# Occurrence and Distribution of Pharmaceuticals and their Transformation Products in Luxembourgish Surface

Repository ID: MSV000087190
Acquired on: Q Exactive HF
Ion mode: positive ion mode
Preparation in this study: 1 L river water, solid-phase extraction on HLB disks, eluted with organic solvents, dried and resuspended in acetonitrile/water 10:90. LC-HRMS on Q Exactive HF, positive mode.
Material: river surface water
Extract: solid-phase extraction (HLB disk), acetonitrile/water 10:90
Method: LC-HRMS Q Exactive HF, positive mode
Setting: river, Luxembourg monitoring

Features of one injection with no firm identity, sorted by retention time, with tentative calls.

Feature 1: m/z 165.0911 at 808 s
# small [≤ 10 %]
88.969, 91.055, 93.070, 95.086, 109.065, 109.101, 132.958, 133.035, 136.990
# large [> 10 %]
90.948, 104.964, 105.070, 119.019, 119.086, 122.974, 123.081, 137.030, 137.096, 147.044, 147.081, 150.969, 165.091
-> Main product ions: 137.096 C9H13O+, 119.086 C9H11+. Ion formula C10H13O2+; adduct and structure open.

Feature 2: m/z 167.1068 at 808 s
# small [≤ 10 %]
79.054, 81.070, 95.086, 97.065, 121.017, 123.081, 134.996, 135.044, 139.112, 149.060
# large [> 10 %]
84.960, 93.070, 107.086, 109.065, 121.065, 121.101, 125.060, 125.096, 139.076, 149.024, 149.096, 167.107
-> Ion formula C10H15O2+; adduct and structure open. Confidence 1.00.

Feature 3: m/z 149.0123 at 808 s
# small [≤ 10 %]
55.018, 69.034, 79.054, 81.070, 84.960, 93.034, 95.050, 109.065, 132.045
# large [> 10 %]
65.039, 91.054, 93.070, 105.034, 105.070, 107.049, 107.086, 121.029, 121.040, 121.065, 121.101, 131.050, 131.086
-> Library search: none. Formula: undetermined. By mass alone: 69.034 C4H5O+.

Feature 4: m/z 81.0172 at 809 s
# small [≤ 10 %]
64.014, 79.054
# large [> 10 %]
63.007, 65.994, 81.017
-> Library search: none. Formula: undetermined. Neutral losses: H2O to 63.007.

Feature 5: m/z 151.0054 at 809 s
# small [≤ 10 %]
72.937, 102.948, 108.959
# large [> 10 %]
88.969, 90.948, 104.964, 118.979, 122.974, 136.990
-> Reads as inorganic or metal-containing ion. Confidence 0.80.

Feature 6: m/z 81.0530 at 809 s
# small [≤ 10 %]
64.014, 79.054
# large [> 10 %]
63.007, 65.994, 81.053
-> Tentative composition C5H6N+. The selected precursor is its M+1 isotope peak.

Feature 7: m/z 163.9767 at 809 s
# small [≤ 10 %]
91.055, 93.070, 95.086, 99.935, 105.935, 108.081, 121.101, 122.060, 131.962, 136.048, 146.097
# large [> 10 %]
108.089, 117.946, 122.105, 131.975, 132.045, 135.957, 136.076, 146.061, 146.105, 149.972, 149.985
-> Reads as inorganic or metal-containing ion. A better scan would help confirm this. Confidence 0.78.

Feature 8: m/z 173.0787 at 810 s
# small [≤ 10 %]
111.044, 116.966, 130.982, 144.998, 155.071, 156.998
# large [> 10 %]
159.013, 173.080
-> Tentative composition C6H14NaO4+. This ion alone may not settle the call. Some main peaks are unassigned, so the spectrum may be mixed.
